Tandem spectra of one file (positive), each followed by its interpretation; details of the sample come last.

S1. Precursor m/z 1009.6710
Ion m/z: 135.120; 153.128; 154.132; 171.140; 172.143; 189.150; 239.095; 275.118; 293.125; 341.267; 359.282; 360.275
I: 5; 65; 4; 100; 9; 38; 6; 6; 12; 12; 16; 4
annotation: -; C10H17O+; -; -; -; C10H21O3+; -; -; C12H21O8+; C20H37O4+; C20H39O5+; -
Interpretation: Ion formula C52H97O18+; adduct and structure open. Likely class: Fatty Acyls. Another ion of the same compound would help confirm this. (p = 0.93). RT 324 s.

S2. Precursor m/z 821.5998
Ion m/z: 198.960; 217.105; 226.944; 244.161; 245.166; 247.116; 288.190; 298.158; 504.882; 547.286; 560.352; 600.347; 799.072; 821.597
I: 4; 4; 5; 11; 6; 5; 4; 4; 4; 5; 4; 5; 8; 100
annotation: -; C10H17O5+; -; -; -; -; -; -; -; -; -; -; -; C48H86O8P+ precursor
Interpretation: A weak lead: PA 45:4;O, C48H87O9P, [M+H-H2O]+. This scan alone may not settle the call. (p = 0.63). RT 428 s.

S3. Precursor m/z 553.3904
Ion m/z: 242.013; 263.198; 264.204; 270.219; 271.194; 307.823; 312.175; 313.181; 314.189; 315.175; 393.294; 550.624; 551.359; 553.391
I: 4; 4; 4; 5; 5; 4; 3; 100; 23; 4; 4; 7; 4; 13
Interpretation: Ion formula probably C30H58NaO5S+. (p = 0.71). RT 462 s.
Structure candidates for C30H58O5S [M+Na]+, most likely first: Didodecyl 3,3'-sulphinylbispropionate, CCCCCCCCCCCCOC(=O)CC[S+]([O-])CCC(=O)OCCCCCCCCCCCC, p=37% | none of these, p=63%

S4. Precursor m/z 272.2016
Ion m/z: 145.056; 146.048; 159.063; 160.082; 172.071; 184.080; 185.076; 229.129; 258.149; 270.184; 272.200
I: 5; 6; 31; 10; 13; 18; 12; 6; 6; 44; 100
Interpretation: Ion formula probably C18H26NO+. This scan alone may not settle the call. RT 399 s.

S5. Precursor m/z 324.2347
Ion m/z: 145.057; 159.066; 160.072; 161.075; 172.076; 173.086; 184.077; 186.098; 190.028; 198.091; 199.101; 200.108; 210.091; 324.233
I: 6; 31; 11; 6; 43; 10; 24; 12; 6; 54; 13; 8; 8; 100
annotation: -; -; -; -; C11H10NO+; -; C12H10NO+; -; -; C13H12NO+; -; C13H14NO+; C14H12NO+; C22H30NO+ precursor
Interpretation: Ion formula probably C22H30NO+. (p = 0.75). RT 309 s.

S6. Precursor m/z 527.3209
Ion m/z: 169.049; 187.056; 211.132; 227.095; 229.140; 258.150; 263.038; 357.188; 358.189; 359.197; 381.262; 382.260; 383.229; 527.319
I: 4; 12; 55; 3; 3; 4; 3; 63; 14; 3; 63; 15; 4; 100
annotation: -; -; -; -; C10H22NaO4+; -; -; -; -; -; C20H38NaO5+; -; C17H35O9+; C26H48NaO9+ precursor
Interpretation: [M+Na]+ of C26H48O9; probably Rha-C10-C10, CCCCCCCC(CC(=O)O)OC(=O)CC(CCCCCCC)OC1OC(C)C(O)C(O)C1O or a near isomer. (p = 0.79). RT 317 s.
Structure candidates for C26H48O9 [M+Na]+, most likely first: Rha-C10-C10, CCCCCCCC(CC(=O)O)OC(=O)CC(CCCCCCC)OC1OC(C)C(O)C(O)C1O, p=79% | none of these, p=21%

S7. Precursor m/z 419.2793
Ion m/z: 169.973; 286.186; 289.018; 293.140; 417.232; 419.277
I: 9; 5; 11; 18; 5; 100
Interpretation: Ion formula probably C25H39O5+. RT 326 s.

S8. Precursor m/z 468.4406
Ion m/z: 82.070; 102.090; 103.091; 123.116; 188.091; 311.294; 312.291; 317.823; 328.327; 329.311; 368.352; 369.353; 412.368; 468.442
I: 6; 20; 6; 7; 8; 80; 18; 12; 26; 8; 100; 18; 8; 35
annotation: -; C5H12NO+; -; C9H15+; -; C20H39O2+; C19H38NO2+; -; -; -; C23H46NO2+; -; -; C29H58NO3+ precursor
Interpretation: Tentatively CCCCCCCCCCCCCCCCCC(=O)OCCN1C(C)(C)CC(O)CC1(C)C or a related isomer (C29H57NO3, [M+H]+). (p = 0.67). RT 380 s.
Structure candidates for C29H57NO3 [M+H]+, most likely first: CCCCCCCCCCCCCCCCCC(=O)OCCN1C(C)(C)CC(O)CC1(C)C, p=67% | none of these, p=33%

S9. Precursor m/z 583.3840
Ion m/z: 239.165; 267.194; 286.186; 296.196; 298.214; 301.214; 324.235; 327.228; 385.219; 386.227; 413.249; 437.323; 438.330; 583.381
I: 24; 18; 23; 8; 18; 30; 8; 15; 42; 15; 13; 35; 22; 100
annotation: C14H23O3+; -; -; -; -; -; -; -; -; -; -; C24H46NaO5+; -; C30H56NaO9+ precursor
Interpretation: C30H56NaO9+; most likely C30H56O9 as [M+Na]+. No structure assigned. This scan alone may not settle the call. (p = 0.85). RT 386 s.
Structure candidates for C30H56O9 [M+Na]+, most likely first: CCCCCCCCCC(CC(=O)O)OC(=O)CC(CCCCCCCCC)OC1OC(C)C(O)C(O)C1O, p=40% | none of these, p=60%

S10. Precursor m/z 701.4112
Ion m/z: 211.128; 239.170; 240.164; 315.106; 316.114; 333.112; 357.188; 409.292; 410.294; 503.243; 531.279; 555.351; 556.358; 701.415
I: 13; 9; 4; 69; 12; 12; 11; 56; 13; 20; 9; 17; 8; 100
annotation: C10H20NaO3+; -; -; -; -; -; -; -; -; -; -; C28H52NaO9+; -; C34H62NaO13+ precursor
Interpretation: Tentatively CCCCCCCCCC(CC(=O)O)OC(=O)CC(CCCCCCC)OC1OC(C)C(O)C(O)C1OC1OC(C)C(O)C(O)C1O or a related isomer (C34H62O13, [M+Na]+). (p = 0.52). RT 329 s.
Structure candidates for C34H62O13 [M+Na]+, most likely first: CCCCCCCCCC(CC(=O)O)OC(=O)CC(CCCCCCC)OC1OC(C)C(O)C(O)C1OC1OC(C)C(O)C(O)C1O, p=38% | none of these, p=62%

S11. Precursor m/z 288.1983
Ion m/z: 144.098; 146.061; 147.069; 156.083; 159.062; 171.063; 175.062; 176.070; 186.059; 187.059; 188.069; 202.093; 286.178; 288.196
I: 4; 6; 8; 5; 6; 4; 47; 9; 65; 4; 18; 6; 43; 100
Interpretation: Likely calcium adduct ion: CaC17H30N+. (p = 0.56). RT 435 s.

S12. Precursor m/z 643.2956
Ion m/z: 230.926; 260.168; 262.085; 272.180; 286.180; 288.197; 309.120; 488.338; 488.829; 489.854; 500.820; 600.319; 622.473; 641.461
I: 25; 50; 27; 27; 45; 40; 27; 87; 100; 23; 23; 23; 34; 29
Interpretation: Ion formula probably C33H50NaO7P2+. Another ion of the same compound would help confirm this. RT 424 s.

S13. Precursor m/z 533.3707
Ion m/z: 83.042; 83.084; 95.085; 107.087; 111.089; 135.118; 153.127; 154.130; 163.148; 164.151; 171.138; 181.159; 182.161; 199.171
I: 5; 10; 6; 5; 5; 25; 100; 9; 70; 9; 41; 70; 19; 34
annotation: -; C6H11+; C7H11+; C8H11+; -; C10H15+; C10H17O+; -; C12H19+; -; C10H19O2+; C12H21O+; -; C12H23O2+
Interpretation: Tentatively CCCCCCCCCC(CC(=O)OC(CCCCCCC)CC(=O)O)OC1OC(C)C(O)C(O)C1O or a related isomer (C28H52O9, [M+H]+). (p = 0.52). RT 355 s.
Structure candidates for C28H52O9 [M+H]+, most likely first: CCCCCCCCCC(CC(=O)OC(CCCCCCC)CC(=O)O)OC1OC(C)C(O)C(O)C1O, p=26% | CCCCCCCCCC(CC(=O)O)OC(=O)CC(CCCCCCC)OC1OC(C)C(O)C(O)C1O, p=18% | none of these, p=56%

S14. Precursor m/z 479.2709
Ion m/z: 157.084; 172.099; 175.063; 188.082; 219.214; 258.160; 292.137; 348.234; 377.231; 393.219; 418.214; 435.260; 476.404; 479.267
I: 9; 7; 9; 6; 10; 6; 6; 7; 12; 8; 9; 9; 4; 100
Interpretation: Ion formula probably C28H41NaO3P+. Another ion of the same compound would help confirm this. RT 403 s.

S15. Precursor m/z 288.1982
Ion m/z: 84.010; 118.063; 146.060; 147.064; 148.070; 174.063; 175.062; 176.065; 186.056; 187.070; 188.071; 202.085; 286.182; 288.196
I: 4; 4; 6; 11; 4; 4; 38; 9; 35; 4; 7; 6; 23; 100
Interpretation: Ion formula C18H26NO2+; adduct and structure open. RT 324 s.

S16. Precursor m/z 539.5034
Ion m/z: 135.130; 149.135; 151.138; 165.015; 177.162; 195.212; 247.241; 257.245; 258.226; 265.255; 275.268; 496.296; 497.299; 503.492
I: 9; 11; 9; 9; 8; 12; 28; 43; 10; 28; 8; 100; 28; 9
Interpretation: Ion formula probably C34H67O4+. Some main peaks are unassigned, so the spectrum may be mixed. RT 391 s.

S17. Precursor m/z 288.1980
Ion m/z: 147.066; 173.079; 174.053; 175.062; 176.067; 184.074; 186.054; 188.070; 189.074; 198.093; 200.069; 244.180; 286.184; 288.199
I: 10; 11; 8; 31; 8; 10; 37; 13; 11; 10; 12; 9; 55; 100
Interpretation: Ion formula C18H26NO2+; adduct and structure open. RT 346 s.

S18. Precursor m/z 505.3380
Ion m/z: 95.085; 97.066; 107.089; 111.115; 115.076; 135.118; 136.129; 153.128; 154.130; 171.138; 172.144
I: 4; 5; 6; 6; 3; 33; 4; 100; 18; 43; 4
annotation: -; C6H9O+; -; C8H15+; -; C10H15+; -; C10H17O+; -; C10H19O2+; -
Interpretation: [M+H]+ of C26H48O9; probably Rha-C10-C10, CCCCCCCC(CC(=O)O)OC(=O)CC(CCCCCCC)OC1OC(C)C(O)C(O)C1O or a near isomer. (p = 0.78). RT 324 s.
Structure candidates for C26H48O9 [M+H]+, most likely first: Rha-C10-C10, CCCCCCCC(CC(=O)O)OC(=O)CC(CCCCCCC)OC1OC(C)C(O)C(O)C1O, p=78% | none of these, p=22%

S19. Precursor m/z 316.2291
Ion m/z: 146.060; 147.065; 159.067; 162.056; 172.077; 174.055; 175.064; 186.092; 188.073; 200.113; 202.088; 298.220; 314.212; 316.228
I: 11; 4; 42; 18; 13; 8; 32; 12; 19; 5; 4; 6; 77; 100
annotation: C9H8NO+; -; -; C9H8NO2+; C11H10NO+; C10H8NO2+; -; C12H12NO+; -; -; C12H12NO2+; C20H28NO+; -; C20H30NO2+ precursor
Interpretation: C20H30NO2+; most likely C20H29NO2 as [M+H]+. No structure assigned. Likely class: Quinolines and derivatives. (p = 0.97). RT 309 s.
Structure candidates for C20H29NO2 [M+H]+, most likely first: 1-hydroxy-2-undecylquinolin-4-one, CCCCCCCCCCCc1cc(=O)c2ccccc2n1O, p=46% | 3-hydroxy-2-undecyl-1H-quinolin-4-one, CCCCCCCCCCCc1[nH]c2ccccc2c(=O)c1O, p=6% | 2-decyl-1-hydroxy-3-methylquinolin-4-one, CCCCCCCCCCc1c(C)c(=O)c2ccccc2n1O, p=4% | none of these, p=44%

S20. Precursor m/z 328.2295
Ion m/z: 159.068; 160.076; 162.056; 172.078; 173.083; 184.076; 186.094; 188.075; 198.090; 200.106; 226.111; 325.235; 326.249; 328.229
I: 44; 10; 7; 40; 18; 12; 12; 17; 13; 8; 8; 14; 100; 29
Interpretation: C21H30NO2+; most likely C21H29NO2 as [M+H]+. No structure assigned. Some main peaks are unassigned, so the spectrum may be mixed. RT 307 s.

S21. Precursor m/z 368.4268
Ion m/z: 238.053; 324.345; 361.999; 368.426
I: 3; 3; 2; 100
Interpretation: Ion formula probably C25H54N+. RT 435 s.

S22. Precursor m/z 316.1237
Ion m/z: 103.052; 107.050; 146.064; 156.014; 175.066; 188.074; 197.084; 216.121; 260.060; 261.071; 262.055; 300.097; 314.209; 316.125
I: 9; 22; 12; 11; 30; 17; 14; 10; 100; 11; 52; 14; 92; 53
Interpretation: [M+H]+ of C17H18ClN3O; best candidate, uncertain: Bumetrizole, Cc1cc(-n2nc3ccc(Cl)cc3n2)c(O)c(C(C)(C)C)c1. Some main peaks are unassigned, so the spectrum may be mixed. RT 416 s.

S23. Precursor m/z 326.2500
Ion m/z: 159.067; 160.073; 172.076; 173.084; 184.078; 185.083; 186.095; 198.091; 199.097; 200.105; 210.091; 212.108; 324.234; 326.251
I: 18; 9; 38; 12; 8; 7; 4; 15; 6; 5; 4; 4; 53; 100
annotation: -; -; C11H10NO+; -; -; -; -; C13H12NO+; -; C13H14NO+; -; C14H14NO+; -; C22H32NO+ precursor
Interpretation: C22H32NO+; most likely C22H31NO as [M+H]+. No structure assigned. (p = 0.96). RT 315 s.
Structure candidates for C22H31NO [M+H]+, most likely first: 2-[(E)-tridec-4-enyl]-1H-quinolin-4-one, CCCCCCCCC=CCCCc1cc(=O)c2ccccc2[nH]1, p=30% | 3-[(E)-dodec-1-enyl]-2-methyl-1H-quinolin-4-one, CCCCCCCCCCC=Cc1c(C)[nH]c2ccccc2c1=O, p=5% | none of these, p=65%

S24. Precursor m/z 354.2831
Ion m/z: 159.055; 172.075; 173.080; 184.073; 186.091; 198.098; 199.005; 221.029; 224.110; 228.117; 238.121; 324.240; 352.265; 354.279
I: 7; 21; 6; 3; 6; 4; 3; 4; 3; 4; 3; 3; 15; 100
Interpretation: Ion formula probably C24H36NO+. This scan alone may not settle the call. RT 351 s.

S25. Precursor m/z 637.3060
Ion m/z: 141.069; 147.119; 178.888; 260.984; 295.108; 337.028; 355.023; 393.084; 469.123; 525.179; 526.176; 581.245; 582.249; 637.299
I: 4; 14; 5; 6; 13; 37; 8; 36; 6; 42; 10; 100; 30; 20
annotation: C11H9+; -; -; C12H7O3P2+; -; -; -; C15H23O8P2+; -; C25H35O8P2+; -; C29H43O8P2+; -; C33H51O8P2+ precursor
Interpretation: Ion formula probably C33H51O8P2+. (p = 0.58). RT 378 s.
Structure candidates for C33H50O8P2 [M+H]+, most likely first: CC(C)(C)c1ccc(OP2(=O)OCC3(CO2)COP(=O)(Oc2ccc(C(C)(C)C)cc2C(C)(C)C)OC3)c(C(C)(C)C)c1, p=47% | none of these, p=53%

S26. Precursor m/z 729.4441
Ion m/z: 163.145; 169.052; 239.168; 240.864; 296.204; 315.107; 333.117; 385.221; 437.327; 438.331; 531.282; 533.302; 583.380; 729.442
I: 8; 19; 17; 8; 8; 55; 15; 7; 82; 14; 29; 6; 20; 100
annotation: -; -; -; -; -; -; -; -; -; -; -; -; C30H56NaO9+; C36H66NaO13+ precursor
Interpretation: C36H66NaO13+; most likely C36H66O13 as [M+Na]+. No structure assigned. (p = 0.86). RT 361 s.
Structure candidates for C36H66O13 [M+Na]+, most likely first: CCCCCCCCCC(CC(=O)O)OC(=O)CC(CCCCCCCCC)OC1OC(C)C(O)C(O)C1OC1OC(C)C(O)C(O)C1O, p=48% | none of these, p=52%

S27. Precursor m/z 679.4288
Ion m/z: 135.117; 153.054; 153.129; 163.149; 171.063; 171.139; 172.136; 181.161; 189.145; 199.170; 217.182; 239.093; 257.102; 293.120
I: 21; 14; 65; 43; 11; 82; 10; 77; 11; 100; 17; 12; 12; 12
annotation: C10H15+; C8H9O3+; C10H17O+; C12H19+; -; C10H19O2+; -; -; -; C12H23O2+; C12H25O3+; C12H15O5+; C12H17O6+; -
Interpretation: Tentatively CCCCCCCCCC(CC(=O)OC(CCCCCCC)CC(=O)O)OC1OC(C)C(O)C(O)C1OC1OC(C)C(O)C(O)C1O or a related isomer (C34H62O13, [M+H]+). (p = 0.52). RT 332 s.
Structure candidates for C34H62O13 [M+H]+, most likely first: CCCCCCCCCC(CC(=O)OC(CCCCCCC)CC(=O)O)OC1OC(C)C(O)C(O)C1OC1OC(C)C(O)C(O)C1O, p=17% | CCCCCCCCCC(CC(=O)O)OC(=O)CC(CCCCCCC)OC1OC(C)C(O)C(O)C1OC1OC(C)C(O)C(O)C1O, p=14% | none of these, p=69%

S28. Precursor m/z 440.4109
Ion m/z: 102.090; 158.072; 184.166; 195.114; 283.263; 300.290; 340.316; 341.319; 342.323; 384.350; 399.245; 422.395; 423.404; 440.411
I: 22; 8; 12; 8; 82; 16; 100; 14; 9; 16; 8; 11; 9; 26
annotation: C5H12NO+; -; -; -; C18H35O2+; C18H38NO2+; -; -; -; C23H46NO3+; -; C27H52NO2+; -; C27H54NO3+ precursor
Interpretation: C27H54NO3+; most likely C27H53NO3 as [M+H]+. No structure assigned. (p = 0.81). RT 340 s.
Structure candidates for C27H53NO3 [M+H]+, most likely first: CCCCCCCCCCCCCCCC(=O)OCCN1C(C)(C)CC(O)CC1(C)C (in silico), p=22% | none of these, p=78%

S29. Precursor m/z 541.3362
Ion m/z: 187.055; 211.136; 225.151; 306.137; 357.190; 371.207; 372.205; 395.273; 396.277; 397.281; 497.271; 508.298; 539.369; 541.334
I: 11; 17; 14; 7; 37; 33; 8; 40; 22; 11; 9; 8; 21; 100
annotation: -; -; C13H21O3+; -; -; -; -; C21H40NaO5+; -; -; C24H42NaO9+; -; -; C27H50NaO9+ precursor
Interpretation: C27H50NaO9+; most likely C27H50O9 as [M+Na]+. No structure assigned. This scan alone may not settle the call. (p = 0.92). RT 336 s.
Structure candidates for C27H50O9 [M+Na]+, most likely first: CCCCCCCCC(CC(=O)O)OC(=O)CC(CCCCCCC)OC1OC(C)C(O)C(O)C1O (in silico), p=13% | CCCCCCCC(CC(=O)OC)OC(=O)CC(CCCCCCC)OC1OC(C)C(O)C(O)C1O (in silico), p=5% | none of these, p=82%

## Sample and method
Source: Pseudomonas aeruginosa
Acquired on: microTOF LC
Preparation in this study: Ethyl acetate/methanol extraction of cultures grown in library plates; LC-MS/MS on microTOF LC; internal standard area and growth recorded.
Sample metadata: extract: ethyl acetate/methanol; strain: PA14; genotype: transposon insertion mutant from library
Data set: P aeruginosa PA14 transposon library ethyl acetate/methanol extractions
Keywords: proteomics
MassIVE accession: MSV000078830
